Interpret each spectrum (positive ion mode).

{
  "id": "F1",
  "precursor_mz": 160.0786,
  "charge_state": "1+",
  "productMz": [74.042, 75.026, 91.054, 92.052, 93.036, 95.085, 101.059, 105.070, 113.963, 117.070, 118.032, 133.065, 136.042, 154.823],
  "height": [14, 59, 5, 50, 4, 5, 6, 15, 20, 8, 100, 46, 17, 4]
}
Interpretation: Ion formula probably C7H14NOS+. Retention time: 571 s.
Annotated peaks: 75.026 = C3H7S+ (loss of C4H7NO); 91.054 = C7H7+ (loss of H7NOS); 92.052 = C3H10NS+ (loss of C4H4O); 93.036 = C3H9OS+ (loss of C4H5N); 95.085 = C7H11+ (loss of H3NOS); 118.032 = C4H8NOS+ (loss of C3H6)

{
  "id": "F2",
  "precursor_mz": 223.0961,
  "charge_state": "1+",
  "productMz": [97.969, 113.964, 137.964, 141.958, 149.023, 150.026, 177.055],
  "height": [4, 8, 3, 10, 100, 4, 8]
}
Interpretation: Tentatively Diethyl phthalate, CCOC(=O)c1ccccc1C(=O)OCC (C12H14O4, [M+H]+). Retention time: 572 s.
Structure candidates for C12H14O4 [M+H]+, most likely first: Diethyl phthalate, CCOC(=O)c1ccccc1C(=O)OCC: 0.63; other: 0.37
Annotated peaks: 149.023 = C8H5O3+ (loss of C4H10O); 177.055 = C10H9O3+ (loss of C2H6O)

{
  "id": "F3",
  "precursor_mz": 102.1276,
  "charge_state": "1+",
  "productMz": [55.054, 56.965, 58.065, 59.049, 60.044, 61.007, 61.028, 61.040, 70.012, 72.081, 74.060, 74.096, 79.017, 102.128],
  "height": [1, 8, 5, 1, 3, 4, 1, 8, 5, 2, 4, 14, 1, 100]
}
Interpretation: Tentatively Triethylamine, CCN(CC)CC (C6H15N, [M+H]+). Retention time: 573 s.

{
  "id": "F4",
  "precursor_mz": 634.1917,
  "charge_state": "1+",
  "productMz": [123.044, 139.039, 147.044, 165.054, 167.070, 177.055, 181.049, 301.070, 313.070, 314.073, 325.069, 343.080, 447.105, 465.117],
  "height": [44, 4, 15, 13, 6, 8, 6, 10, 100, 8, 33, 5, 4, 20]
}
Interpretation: Ion formula probably C33H32NO12+. Retention time: 578 s.
Annotated peaks: 123.044 = C7H7O2+; 139.039 = C7H7O3+; 147.044 = C9H7O2+; 165.054 = C9H9O3+; 167.070 = C9H11O3+; 177.055 = C10H9O3+; 181.049 = C9H9O4+; 301.070 = C16H13O6+; 313.070 = C17H13O6+; 325.069 = C18H13O6+; 343.080 = C18H15O7+; 447.105 = C25H19O8+; 465.117 = C25H21O9+

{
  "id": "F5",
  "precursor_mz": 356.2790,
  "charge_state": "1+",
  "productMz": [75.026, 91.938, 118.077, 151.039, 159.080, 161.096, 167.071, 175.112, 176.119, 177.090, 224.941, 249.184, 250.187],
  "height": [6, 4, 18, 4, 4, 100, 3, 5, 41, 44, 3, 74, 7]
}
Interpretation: Tentatively 1,4-bis(2-tert-butylperoxypropan-2-yl)benzene, CC(C)(C)OOC(C)(C)c1ccc(C(C)(C)OOC(C)(C)C)cc1 (C20H34O4, [M+NH4]+). Retention time: 579 s.
Structure candidates for C20H34O4 [M+NH4]+, most likely first: 1,4-bis(2-tert-butylperoxypropan-2-yl)benzene, CC(C)(C)OOC(C)(C)c1ccc(C(C)(C)OOC(C)(C)C)cc1: 0.57; other: 0.43
Annotated peaks: 118.077 = C9H10+•; 151.039 = C8H7O3+; 159.080 = C11H11O+; 161.096 = C11H13O+; 175.112 = C12H15O+; 176.119 = C12H16O+•; 177.090 = C11H13O2+

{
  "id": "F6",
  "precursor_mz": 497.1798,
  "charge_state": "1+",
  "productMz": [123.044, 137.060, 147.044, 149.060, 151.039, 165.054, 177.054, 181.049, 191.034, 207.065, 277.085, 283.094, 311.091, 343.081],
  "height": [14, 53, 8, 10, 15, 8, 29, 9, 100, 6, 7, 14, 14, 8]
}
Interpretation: Ion formula probably C27H29O9+. Retention time: 580 s.
Annotated peaks: 123.044 = C7H7O2+; 137.060 = C8H9O2+; 147.044 = C9H7O2+; 149.060 = C9H9O2+; 151.039 = C8H7O3+; 165.054 = C9H9O3+; 177.054 = C10H9O3+; 181.049 = C9H9O4+; 191.034 = C10H7O4+; 207.065 = C11H11O4+; 277.085 = C18H13O3+; 311.091 = C18H15O5+; 343.081 = C18H15O7+

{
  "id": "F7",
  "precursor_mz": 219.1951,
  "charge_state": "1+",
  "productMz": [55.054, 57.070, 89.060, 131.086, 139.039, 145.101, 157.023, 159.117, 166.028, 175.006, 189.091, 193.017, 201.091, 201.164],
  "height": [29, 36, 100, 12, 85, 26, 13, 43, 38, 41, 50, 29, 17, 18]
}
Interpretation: Composition C12H27O3+; not identified further. Much of the strong signal is not assigned to this ion. Retention time: 581 s.

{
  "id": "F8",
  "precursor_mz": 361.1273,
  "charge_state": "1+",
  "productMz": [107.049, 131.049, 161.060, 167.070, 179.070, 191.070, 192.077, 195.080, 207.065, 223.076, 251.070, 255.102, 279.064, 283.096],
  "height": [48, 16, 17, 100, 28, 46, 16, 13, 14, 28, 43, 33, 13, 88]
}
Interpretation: Ion C19H21O7+, likely [M+H]+ of C19H20O7; structure open. Retention time: 581 s.
Annotated peaks: 107.049 = C7H7O+; 131.049 = C9H7O+; 161.060 = C10H9O2+; 167.070 = C9H11O3+; 179.070 = C10H11O3+; 191.070 = C11H11O3+; 192.077 = C11H12O3+•; 195.080 = C14H11O+; 207.065 = C11H11O4+; 251.070 = C16H11O3+; 255.102 = C16H15O3+; 279.064 = C17H11O4+ (loss of C2H10O3); 283.096 = C17H15O4+ (loss of C2H6O3)

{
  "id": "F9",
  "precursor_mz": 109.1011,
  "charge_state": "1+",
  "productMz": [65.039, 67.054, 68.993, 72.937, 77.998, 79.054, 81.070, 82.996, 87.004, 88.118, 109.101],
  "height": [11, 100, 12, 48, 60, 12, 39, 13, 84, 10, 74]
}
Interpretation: Ion formula probably C8H13+. Retention time: 585 s.

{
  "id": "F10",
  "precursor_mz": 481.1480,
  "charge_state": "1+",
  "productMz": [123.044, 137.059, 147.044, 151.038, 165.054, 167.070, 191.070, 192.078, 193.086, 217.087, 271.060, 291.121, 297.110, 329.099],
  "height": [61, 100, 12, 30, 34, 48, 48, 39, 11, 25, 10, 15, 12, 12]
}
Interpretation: Ion C26H25O9+, likely [M+H]+ of C26H24O9; structure open. A better scan would help confirm this. Retention time: 585 s.
Annotated peaks: 123.044 = C7H7O2+; 137.059 = C8H9O2+; 147.044 = C9H7O2+; 151.038 = C8H7O3+; 165.054 = C9H9O3+; 167.070 = C9H11O3+; 191.070 = C11H11O3+; 192.078 = C11H12O3+•; 193.086 = C11H13O3+; 217.087 = C13H13O3+; 271.060 = C15H11O5+; 291.121 = C16H19O5+

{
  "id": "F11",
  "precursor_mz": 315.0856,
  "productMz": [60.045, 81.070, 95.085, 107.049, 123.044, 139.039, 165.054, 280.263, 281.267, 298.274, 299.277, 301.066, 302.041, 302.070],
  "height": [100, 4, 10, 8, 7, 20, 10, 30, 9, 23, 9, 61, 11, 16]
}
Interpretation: Composition C17H15O6+; not identified further. A better scan would help confirm this. Much of the strong signal is not assigned to this ion. Retention time: 586 s.

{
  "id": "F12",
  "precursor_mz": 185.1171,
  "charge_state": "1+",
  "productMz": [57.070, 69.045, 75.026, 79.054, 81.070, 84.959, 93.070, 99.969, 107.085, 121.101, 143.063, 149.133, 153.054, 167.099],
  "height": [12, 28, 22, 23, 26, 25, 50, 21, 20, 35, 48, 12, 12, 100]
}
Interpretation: Ion C10H17O3+, likely [M+H]+ of C10H16O3; structure open. Much of the strong signal is not assigned to this ion. Retention time: 587 s.

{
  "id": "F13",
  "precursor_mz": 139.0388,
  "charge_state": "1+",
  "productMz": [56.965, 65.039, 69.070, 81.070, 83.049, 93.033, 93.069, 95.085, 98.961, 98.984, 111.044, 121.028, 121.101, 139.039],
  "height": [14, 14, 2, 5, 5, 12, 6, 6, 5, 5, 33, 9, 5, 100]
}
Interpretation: Tentatively 3,4-Dihydroxybenzaldehyde, O=Cc1ccc(O)c(O)c1 or a related isomer (C7H6O3, [M+H]+). Retention time: 588 s.
Structure candidates for C7H6O3 [M+H]+, most likely first: 3,4-Dihydroxybenzaldehyde, O=Cc1ccc(O)c(O)c1: 0.30; 2,3-Dihydroxybenzaldehyde, O=Cc1cccc(O)c1O: 0.06; 2,5-Dihydroxybenzaldehyde, O=Cc1cc(O)ccc1O: 0.04; other: 0.60
Annotated peaks: 65.039 = C5H5+ (loss of C2H2O3); 83.049 = C5H7O+ (loss of C2O2); 93.033 = C6H5O+ (loss of CH2O2); 111.044 = C6H7O2+ (loss of CO); 121.028 = C7H5O2+ (loss of H2O); 139.039 = C7H7O3+ (precursor)

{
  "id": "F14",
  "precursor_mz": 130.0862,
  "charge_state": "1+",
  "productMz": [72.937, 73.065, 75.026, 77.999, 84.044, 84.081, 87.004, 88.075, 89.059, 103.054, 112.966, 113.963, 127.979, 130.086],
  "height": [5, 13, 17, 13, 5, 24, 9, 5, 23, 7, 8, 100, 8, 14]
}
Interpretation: Ion C6H12NO2+, likely [M+H]+ of C6H11NO2; structure open. Much of the strong signal is not assigned to this ion. Retention time: 590 s.

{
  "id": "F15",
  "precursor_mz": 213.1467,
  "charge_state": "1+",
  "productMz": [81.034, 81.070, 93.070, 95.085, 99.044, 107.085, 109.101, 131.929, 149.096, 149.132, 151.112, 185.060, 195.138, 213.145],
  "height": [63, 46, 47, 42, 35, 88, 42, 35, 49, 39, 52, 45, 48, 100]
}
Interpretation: Fragments with one fitting formula: 151.112 C10H15O+, 149.132 C11H17+, 109.101 C8H13+, 107.085 C8H11+, 99.044 C5H7O2+, 95.085 C7H11+, 93.070 C7H9+, 81.070 C6H9+, 81.034 C5H5O+. No confident formula. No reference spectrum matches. Retention time: 591 s.

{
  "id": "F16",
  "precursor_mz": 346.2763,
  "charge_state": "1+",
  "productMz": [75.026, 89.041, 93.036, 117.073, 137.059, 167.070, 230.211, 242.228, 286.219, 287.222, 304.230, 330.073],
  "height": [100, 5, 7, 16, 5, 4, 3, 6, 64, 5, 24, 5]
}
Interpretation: Losses from the precursor: C3H6 to 304.230. Candidate ion formulas, none certain: C19H40NO2S+ (score 0.41, explains 69%). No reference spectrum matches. Retention time: 593 s.

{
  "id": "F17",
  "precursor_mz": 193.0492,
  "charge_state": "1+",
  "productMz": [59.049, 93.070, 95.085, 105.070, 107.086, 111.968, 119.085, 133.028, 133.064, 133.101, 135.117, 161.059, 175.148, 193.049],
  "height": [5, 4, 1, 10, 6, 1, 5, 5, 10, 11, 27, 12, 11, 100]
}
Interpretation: Composition C10H9O4+; not identified further. Retention time: 594 s.

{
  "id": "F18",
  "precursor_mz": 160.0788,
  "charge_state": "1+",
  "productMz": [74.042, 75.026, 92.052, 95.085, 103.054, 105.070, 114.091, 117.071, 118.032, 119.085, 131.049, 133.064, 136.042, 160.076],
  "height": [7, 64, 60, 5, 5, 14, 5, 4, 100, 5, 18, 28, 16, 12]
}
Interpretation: Ion formula probably C7H14NOS+. Retention time: 594 s.
Annotated peaks: 75.026 = C3H7S+ (loss of C4H7NO); 92.052 = C3H10NS+ (loss of C4H4O); 95.085 = C7H11+ (loss of H3NOS); 114.091 = C6H12NO+ (loss of CH2S); 118.032 = C4H8NOS+ (loss of C3H6)

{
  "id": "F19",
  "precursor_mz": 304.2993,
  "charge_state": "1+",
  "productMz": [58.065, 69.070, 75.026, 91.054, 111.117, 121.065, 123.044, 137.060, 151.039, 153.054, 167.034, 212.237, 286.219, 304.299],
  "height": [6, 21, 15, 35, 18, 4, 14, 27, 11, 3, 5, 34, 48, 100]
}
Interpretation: Composition C21H38N+; not identified further. Retention time: 595 s.

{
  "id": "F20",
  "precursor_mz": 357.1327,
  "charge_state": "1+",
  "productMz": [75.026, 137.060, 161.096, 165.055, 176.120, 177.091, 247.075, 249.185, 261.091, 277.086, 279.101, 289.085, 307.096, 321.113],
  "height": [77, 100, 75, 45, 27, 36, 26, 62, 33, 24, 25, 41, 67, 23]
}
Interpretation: Ion C20H21O6+, likely [M+H]+ of C20H20O6; structure open. Retention time: 595 s.
Structure candidates for C20H20O6 [M+H]+, most likely first: Balanophonin, COc1cc(C2Oc3c(OC)cc(C=CC=O)cc3C2CO)ccc1O: 0.22; Acutissimalignan b, COc1cc(C=C2C(=O)OCC2Cc2ccc(O)c(OC)c2)ccc1O: 0.04; Conidendrin, COc1cc(C2c3cc(O)c(OC)cc3CC3C(=O)OCC32)ccc1O: 0.03; COc1cc2c(cc1O)-c1c(OC)cc(C=CC=O)cc1C(CO)C2O: 0.03; other: 0.68
Annotated peaks: 137.060 = C8H9O2+; 161.096 = C11H13O+; 165.055 = C9H9O3+; 176.120 = C12H16O+•; 177.091 = C11H13O2+; 247.075 = C17H11O2+; 261.091 = C18H13O2+ (loss of C2H8O4); 277.086 = C18H13O3+ (loss of C2H8O3); 279.101 = C18H15O3+ (loss of C2H6O3); 289.085 = C19H13O3+ (loss of CH8O3); 307.096 = C19H15O4+ (loss of CH6O2)

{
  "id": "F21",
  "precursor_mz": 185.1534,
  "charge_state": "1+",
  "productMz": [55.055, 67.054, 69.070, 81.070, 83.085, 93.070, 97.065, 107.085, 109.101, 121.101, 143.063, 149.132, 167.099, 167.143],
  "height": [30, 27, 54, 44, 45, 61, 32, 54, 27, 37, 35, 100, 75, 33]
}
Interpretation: Ion C11H21O2+, likely [M+H]+ of C11H20O2; structure open. Retention time: 595 s.
Annotated peaks: 55.055 = C4H7+; 67.054 = C5H7+; 69.070 = C5H9+; 81.070 = C6H9+; 83.085 = C6H11+; 93.070 = C7H9+ (loss of C4H12O2); 97.065 = C6H9O+ (loss of C5H12O); 107.085 = C8H11+ (loss of C3H10O2); 109.101 = C8H13+ (loss of C3H8O2); 121.101 = C9H13+ (loss of C2H8O2); 149.132 = C11H17+ (loss of 2 H2O); 167.143 = C11H19O+ (loss of H2O)

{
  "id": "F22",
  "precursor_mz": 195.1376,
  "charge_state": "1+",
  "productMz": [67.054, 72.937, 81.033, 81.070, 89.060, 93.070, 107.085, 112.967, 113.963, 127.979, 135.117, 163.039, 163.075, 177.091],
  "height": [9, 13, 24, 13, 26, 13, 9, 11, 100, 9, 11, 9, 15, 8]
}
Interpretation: Ion C12H19O2+, likely [M+H]+ of C12H18O2; structure open. Much of the strong signal is not assigned to this ion. Retention time: 595 s.

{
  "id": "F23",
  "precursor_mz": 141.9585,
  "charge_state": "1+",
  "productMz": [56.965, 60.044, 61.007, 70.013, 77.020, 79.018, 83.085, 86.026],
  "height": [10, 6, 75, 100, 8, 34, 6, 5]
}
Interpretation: No confident formula. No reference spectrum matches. Retention time: 597 s.

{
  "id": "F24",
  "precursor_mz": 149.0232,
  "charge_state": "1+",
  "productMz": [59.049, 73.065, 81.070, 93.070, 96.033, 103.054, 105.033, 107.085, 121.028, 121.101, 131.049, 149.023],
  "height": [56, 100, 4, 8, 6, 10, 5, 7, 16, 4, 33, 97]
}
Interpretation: Composition C8H5O3+; not identified further. Possibly formed in the source. Much of the strong signal is not assigned to this ion. Retention time: 599 s.

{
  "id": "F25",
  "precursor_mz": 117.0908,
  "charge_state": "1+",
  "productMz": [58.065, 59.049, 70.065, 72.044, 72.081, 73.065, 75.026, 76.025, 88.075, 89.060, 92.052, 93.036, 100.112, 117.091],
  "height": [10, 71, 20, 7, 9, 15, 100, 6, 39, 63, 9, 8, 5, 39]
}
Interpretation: Possibly a dimer of the ion at 59.049. Losses from the precursor: C2H4 to 89.060. Fragments with one fitting formula: 89.060 C4H9O2+, 88.075 C4H10NO+, 73.065 C4H9O+, 72.081 C4H10N+, 72.044 C3H6NO+, 70.065 C4H8N+, 59.049 C3H7O+, 58.065 C3H8N+. No confident formula. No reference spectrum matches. Retention time: 599 s.

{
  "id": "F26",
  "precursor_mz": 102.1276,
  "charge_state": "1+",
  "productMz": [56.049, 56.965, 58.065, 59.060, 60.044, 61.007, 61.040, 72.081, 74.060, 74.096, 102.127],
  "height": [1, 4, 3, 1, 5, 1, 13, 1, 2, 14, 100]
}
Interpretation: Tentatively Triethylamine, CCN(CC)CC (C6H15N, [M+H]+). Retention time: 600 s.

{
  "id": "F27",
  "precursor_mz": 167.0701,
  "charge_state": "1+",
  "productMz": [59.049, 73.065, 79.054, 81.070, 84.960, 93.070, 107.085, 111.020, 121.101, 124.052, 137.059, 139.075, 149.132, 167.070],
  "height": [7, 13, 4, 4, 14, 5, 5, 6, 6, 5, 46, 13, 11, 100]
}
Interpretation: Ion C9H11O3+, likely [M+H]+ of C9H10O3; structure open. Retention time: 600 s.
Annotated peaks: 59.049 = C3H7O+; 79.054 = C6H7+ (loss of C3H4O3); 81.070 = C6H9+ (loss of C3H2O3); 93.070 = C7H9+ (loss of C2H2O3); 124.052 = C7H8O2+•; 137.059 = C8H9O2+ (loss of CH2O); 139.075 = C8H11O2+ (loss of CO); 167.070 = C9H11O3+ (precursor)

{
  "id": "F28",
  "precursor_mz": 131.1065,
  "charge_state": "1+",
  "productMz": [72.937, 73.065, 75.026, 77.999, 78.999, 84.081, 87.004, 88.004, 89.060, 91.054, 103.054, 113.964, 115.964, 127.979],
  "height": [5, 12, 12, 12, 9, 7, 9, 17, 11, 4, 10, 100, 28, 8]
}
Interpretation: Composition C7H15O2+; not identified further. Another ion of the same compound would help confirm this. Much of the strong signal is not assigned to this ion. Retention time: 600 s.

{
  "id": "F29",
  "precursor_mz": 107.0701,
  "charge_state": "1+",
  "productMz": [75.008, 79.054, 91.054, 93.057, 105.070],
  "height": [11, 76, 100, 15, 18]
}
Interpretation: Ion formula probably C4H11O3+. A better scan would help confirm this. Retention time: 601 s.

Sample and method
Listed for the study as a whole: Aspergillaceae sp., Meruliaceae sp.
Instrument: Q Exactive Plus
Sample: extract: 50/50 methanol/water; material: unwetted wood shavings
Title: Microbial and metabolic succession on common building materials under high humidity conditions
Keywords: metabolomics, built environment, wood
Repository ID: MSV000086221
